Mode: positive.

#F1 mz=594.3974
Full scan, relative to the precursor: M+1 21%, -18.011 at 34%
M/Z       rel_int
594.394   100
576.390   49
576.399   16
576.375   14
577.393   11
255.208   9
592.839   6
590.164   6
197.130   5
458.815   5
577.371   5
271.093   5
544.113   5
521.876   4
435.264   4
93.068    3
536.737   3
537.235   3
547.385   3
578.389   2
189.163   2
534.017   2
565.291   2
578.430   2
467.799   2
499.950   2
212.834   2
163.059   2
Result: Ion formula probably C33H56NO8+. A better scan would help confirm this. Elutes at 265 s. Collision energy 10.

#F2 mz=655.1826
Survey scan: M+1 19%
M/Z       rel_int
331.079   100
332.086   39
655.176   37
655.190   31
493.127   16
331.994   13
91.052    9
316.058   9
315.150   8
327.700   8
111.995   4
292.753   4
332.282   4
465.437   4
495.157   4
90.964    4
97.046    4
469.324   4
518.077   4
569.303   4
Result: The ion is C29H35O17+. A better scan would help confirm this. (p = 0.94). Elutes at 265 s. Collision energy 10.
Assigned peaks: 331.079 C17H15O7+; 332.086 C17H16O7+•; 655.190 C29H35O17+ (precursor)

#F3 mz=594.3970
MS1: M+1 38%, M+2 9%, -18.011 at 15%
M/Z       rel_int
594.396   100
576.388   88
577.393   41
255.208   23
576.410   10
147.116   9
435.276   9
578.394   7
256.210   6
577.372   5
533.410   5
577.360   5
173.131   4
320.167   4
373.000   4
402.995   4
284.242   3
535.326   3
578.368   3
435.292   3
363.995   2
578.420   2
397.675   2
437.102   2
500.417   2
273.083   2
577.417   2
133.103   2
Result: Ion formula probably C33H56NO8+. Class: Steroids and steroid derivatives. (p = 0.81). Elutes at 265 s. Collision energy 10.
Assigned peaks: 147.116 C11H15+; 173.131 C13H17+; 255.208 C19H27+; 320.167 C14H26NO7+; 576.388 C33H54NO7+ (H2O lost); 577.372 C33H53O8+ (NH3 lost); 594.396 C33H56NO8+ (precursor)

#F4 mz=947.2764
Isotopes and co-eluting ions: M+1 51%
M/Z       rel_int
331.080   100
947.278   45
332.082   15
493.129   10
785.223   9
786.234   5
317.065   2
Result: Tentatively Malvidin-3-(p-coumaroyl)-rutinoside-5-glucoside, COc1cc(-c2[o+]c3cc(O)cc(OC4OC(CO)C(O)C(O)C4O)c3cc2OC2OC(COC3OC(C)C(OC(=O)C=Cc4ccc(O)cc4)C(O)C3O)C(O)C(O)C2O)cc(OC)c1O or a related isomer (C44H51O23, [M]+). Class: Flavonoids. (p = 0.51). Elutes at 265 s. Collision energy 10.
Assigned peaks: 331.080 C17H15O7+; 785.223 C38H41O18+ (C6H10O5 lost); 947.278 C44H51O23+ (precursor)
Candidates for C44H51O23 [M]+, with the chance of each: Malvidin-3-(p-coumaroyl)-rutinoside-5-glucoside, COc1cc(-c2[o+]c3cc(O)cc(OC4OC(CO)C(O)C(O)C4O)c3cc2OC2OC(COC3OC(C)C(OC(=O)C=Cc4ccc(O)cc4)C(O)C3O)C(O)C(O)C2O)cc(OC)c1O: 51%; COc1cc(-c2[o+]c3cc(O)cc(OC4OC(CO)C(O)C(O)C4O)c3cc2OC2OC(COC3OC(C)C(O)C(O)C3O)C(O)C(OC(=O)C=Cc3ccc(O)cc3)C2O)cc(OC)c1O: 4%; something else: 45%

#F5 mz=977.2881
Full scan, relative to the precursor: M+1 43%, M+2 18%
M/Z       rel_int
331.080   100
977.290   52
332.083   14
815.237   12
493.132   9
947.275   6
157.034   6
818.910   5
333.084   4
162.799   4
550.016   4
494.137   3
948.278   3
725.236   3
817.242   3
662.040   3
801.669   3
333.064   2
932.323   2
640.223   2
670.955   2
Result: Tentatively COc1cc(C=CC(=O)OC2C(C)OC(OCC3OC(Oc4cc5c(OC6OC(CO)C(O)C(O)C6O)cc(O)cc5[o+]c4-c4cc(OC)c(O)c(OC)c4)C(O)C(O)C3O)C(O)C2O)ccc1O or a related isomer (C45H53O24, [M]+). (p = 0.52). Elutes at 266 s. Collision energy 10.
Assigned peaks: 157.034 C3H9O7+; 331.080 C17H15O7+; 493.132 C23H25O12+; 815.237 C39H43O19+ (C6H10O5 lost); 947.275 C44H51O23+ (CH2O lost); 977.290 C45H53O24+ (precursor)

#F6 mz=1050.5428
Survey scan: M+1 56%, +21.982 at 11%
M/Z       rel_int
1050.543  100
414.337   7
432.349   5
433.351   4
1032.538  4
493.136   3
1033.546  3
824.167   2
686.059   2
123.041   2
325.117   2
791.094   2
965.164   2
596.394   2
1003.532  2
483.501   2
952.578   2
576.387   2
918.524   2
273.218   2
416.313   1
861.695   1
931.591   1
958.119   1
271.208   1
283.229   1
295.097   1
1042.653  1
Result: Ion formula probably C50H84NO22+. (p = 0.81). Elutes at 266 s. Collision energy 10.
Assigned peaks: 273.218 C19H29O+; 283.229 C20H29N+•; 295.097 C18H15O4+; 414.337 C27H44NO2+; 416.313 C26H42NO3+; 432.349 C27H46NO3+; 433.351 C24H49O6+; 596.394 C36H54NO6+; 918.524 C42H80NO20+ (C8H4O2 lost); 1003.532 C49H81NO20+•; 1032.538 C50H82NO21+ (H2O lost); 1033.546 C50H83NO21+•; 1050.543 C50H84NO22+ (precursor)

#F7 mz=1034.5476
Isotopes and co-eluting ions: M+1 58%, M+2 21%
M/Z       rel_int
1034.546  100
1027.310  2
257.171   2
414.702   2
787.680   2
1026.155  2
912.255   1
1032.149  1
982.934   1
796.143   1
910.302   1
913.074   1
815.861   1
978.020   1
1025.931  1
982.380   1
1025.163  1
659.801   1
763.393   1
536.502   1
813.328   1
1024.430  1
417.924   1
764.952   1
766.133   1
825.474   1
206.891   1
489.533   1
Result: Ion formula probably C50H84NO21+. A better scan would help confirm this. Elutes at 266 s. Collision energy 10.

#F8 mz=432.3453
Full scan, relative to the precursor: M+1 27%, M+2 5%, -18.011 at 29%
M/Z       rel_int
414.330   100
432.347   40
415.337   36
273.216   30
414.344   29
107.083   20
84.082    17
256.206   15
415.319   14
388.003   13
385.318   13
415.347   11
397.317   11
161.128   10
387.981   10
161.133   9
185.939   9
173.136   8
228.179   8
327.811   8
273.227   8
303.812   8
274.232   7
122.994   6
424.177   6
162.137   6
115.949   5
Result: Ion formula probably C27H46NO3+. A better scan would help confirm this. Elutes at 266 s. Collision energy 10.

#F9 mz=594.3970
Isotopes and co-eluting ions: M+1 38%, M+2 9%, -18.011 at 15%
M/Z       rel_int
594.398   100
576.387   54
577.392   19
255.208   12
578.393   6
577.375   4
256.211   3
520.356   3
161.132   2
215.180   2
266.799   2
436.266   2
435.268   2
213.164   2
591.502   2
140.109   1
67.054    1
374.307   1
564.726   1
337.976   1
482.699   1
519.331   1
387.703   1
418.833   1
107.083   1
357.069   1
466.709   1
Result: Ion formula probably C33H56NO8+. Class: Steroids and steroid derivatives. (p = 0.77). Elutes at 266 s. Collision energy 10.
Assigned peaks: 161.132 C12H17+; 255.208 C19H27+; 576.387 C33H54NO7+ (H2O lost); 577.375 C33H53O8+ (NH3 lost); 594.398 C33H56NO8+ (precursor)

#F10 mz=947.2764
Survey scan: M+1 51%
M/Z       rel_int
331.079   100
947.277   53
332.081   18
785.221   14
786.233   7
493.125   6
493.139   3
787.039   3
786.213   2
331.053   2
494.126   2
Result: Tentatively Malvidin-3-(p-coumaroyl)-rutinoside-5-glucoside, COc1cc(-c2[o+]c3cc(O)cc(OC4OC(CO)C(O)C(O)C4O)c3cc2OC2OC(COC3OC(C)C(OC(=O)C=Cc4ccc(O)cc4)C(O)C3O)C(O)C(O)C2O)cc(OC)c1O or a related isomer (C44H51O23, [M]+). (p = 0.51). Elutes at 266 s. Collision energy 10.
Assigned peaks: 331.079 C17H15O7+; 493.125 C30H21O7+; 785.221 C38H41O18+ (C6H10O5 lost); 947.277 C44H51O23+ (precursor)
Candidates for C44H51O23 [M]+, with the chance of each: Malvidin-3-(p-coumaroyl)-rutinoside-5-glucoside, COc1cc(-c2[o+]c3cc(O)cc(OC4OC(CO)C(O)C(O)C4O)c3cc2OC2OC(COC3OC(C)C(OC(=O)C=Cc4ccc(O)cc4)C(O)C3O)C(O)C(O)C2O)cc(OC)c1O: 51%; COc1cc(-c2[o+]c3cc(O)cc(OC4OC(CO)C(O)C(O)C4O)c3cc2OC2OC(COC3OC(C)C(O)C(O)C3O)C(O)C(OC(=O)C=Cc3ccc(O)cc3)C2O)cc(OC)c1O: 4%; something else: 45%

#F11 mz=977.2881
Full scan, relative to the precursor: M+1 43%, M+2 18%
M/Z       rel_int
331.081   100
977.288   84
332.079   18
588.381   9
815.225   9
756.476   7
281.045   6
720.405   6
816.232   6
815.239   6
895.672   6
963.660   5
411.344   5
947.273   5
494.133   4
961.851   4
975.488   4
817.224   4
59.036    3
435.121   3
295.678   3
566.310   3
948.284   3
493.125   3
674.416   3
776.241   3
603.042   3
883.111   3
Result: Ion C45H53O24+, likely [M]+ of C45H53O24; structure open. (p = 0.74). Elutes at 266 s. Collision energy 10.
Assigned peaks: 281.045 C16H9O5+; 331.081 C17H15O7+; 815.225 C35H43O22+ (C10H10O2 lost); 815.239 C39H43O19+ (C6H10O5 lost); 947.273 C44H51O23+ (CH2O lost); 977.288 C45H53O24+ (precursor)
Candidates for C45H53O24 [M]+, with the chance of each: COc1cc(C=CC(=O)OC2C(C)OC(OCC3OC(Oc4cc5c(OC6OC(CO)C(O)C(O)C6O)cc(O)cc5[o+]c4-c4cc(OC)c(O)c(OC)c4)C(O)C(O)C3O)C(O)C2O)ccc1O: 10%; COc1cc(C=CC(=O)OC2C(O)C(COC3OC(C)C(O)C(O)C3O)OC(Oc3cc4c(OC5OC(CO)C(O)C(O)C5O)cc(O)cc4[o+]c3-c3cc(OC)c(O)c(OC)c3)C2O)ccc1O: 7%; something else: 83%

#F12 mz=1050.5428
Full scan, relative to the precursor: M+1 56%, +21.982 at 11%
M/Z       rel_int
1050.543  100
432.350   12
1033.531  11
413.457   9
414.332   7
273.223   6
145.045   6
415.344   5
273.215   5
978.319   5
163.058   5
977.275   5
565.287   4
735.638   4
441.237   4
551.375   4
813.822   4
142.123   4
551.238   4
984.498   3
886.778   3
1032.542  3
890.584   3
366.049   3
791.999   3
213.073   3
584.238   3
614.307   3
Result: Ion formula probably C50H84NO22+. A better scan would help confirm this. Elutes at 267 s. Collision energy 10.

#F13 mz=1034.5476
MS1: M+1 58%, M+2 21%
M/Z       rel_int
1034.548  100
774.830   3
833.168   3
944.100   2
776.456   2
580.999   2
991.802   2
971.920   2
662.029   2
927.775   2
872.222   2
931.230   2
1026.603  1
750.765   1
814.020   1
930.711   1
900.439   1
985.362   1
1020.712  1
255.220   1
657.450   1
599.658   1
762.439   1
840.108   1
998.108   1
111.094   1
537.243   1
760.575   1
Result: Ion formula probably C50H84NO21+. A better scan would help confirm this. Elutes at 267 s. Collision energy 10.

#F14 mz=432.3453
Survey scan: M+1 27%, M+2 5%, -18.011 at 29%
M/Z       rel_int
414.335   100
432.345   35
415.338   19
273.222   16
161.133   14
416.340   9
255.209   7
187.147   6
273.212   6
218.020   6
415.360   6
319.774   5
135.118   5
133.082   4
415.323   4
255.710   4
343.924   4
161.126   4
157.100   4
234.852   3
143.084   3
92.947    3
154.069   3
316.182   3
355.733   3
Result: Ion formula probably C27H46NO3+. A better scan would help confirm this. (p = 0.89). Elutes at 267 s. Collision energy 10.
Assigned peaks: 161.133 C12H17+; 187.147 C14H19+; 255.209 C19H27+ (C8H19NO3 lost); 273.222 C19H29O+ (C8H17NO2 lost); 414.335 C27H44NO2+ (H2O lost); 432.345 C27H46NO3+ (precursor)

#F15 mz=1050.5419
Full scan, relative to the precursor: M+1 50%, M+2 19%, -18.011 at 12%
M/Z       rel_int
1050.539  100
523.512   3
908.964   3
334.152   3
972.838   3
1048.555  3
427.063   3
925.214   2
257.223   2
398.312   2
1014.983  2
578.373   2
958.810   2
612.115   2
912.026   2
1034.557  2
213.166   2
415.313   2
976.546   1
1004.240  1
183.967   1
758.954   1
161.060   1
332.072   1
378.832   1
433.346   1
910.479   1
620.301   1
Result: Ion formula probably C50H84NO22+. A better scan would help confirm this. Elutes at 269 s. Collision energy 10.

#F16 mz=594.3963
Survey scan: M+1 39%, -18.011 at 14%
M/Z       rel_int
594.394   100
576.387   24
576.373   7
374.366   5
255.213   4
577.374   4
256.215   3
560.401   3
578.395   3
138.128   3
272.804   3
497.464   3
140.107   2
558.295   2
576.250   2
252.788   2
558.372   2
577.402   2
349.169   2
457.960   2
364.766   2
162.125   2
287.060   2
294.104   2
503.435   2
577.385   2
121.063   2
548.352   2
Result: Ion formula probably C33H56NO8+. Elutes at 269 s. Collision energy 10.

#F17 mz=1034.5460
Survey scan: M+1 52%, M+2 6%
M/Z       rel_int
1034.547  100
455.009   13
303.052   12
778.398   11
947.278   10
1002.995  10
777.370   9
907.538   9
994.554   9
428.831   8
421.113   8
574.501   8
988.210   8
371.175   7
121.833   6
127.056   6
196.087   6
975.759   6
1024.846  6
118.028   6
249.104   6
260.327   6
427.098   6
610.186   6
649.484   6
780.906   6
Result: Ion formula probably C50H84NO21+. (p = 0.69). Elutes at 269 s. Collision energy 10.
Assigned peaks: 118.028 C7H4NO+; 196.087 C14H12O+•; 421.113 C20H21O10+; 455.009 C17H11O15+; 574.501 C33H68NO6+; 777.370 C33H61O20+; 778.398 C37H62O17+•; 907.538 C49H79O15+ (CH5NO6 lost); 1034.547 C50H84NO21+ (precursor)
Candidates, with the chance of each: Tomatine, CC1CCC2(NC1)OC1CC3C4CCC5CC(OC6OC(CO)C(OC7OC(CO)C(O)C(OC8OCC(O)C(O)C8O)C7OC7OC(CO)C(O)C(O)C7O)C(O)C6O)CCC5(C)C4CCC3(C)C1C2C as [M+H]+: 32%; Balanitin 7, CC1CCC2(OC1)OC1CC3C4CC=C5CC(OC6OC(CO)C(OC7OC(CO)C(O)C(OC8OCC(O)C(O)C8O)C7O)C(O)C6OC6OC(C)C(O)C(O)C6O)CCC5(C)C4CCC3(C)C1C2C as [M+NH4]+: 5%; CC1CCC2(OC1)OC1CC3C4CC=C5CC(OC6OC(CO)C(O)C(O)C6OC6OC(C)C(OC7OC(CO)C(O)C7O)C(OC7OC(CO)C(O)C(O)C7O)C6O)CCC5(C)C4CCC3(C)C1C2C as [M+NH4]+: 4%; CC1CCC2(NC1)OC1CC3C4CCC5CC(OC6OC(CO)C(OC7OC(CO)C(O)C(OC8OCC(O)C(O)C8O)C7O)C(O)C6OC6OC(CO)C(O)C(O)C6O)CCC5(C)C4CCC3(C)C1C2C as [M+H]+: 4%; something else: 55%

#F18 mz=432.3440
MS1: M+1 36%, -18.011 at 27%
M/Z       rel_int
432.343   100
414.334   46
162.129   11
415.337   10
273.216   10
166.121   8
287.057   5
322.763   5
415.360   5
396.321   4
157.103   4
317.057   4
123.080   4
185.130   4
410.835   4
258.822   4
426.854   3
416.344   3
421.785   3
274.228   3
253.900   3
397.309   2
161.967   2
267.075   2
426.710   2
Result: Ion formula probably C27H46NO3+. Elutes at 269 s. Collision energy 10.

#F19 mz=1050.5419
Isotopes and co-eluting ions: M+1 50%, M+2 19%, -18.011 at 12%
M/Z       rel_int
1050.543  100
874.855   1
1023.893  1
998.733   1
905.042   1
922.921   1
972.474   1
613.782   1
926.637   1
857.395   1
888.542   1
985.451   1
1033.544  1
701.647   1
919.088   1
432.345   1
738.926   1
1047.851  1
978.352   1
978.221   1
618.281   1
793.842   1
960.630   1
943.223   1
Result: Ion formula probably C50H84NO22+. A better scan would help confirm this. Elutes at 270 s. Collision energy 10.

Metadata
Acquired on: Waters SYNAPT G2-S
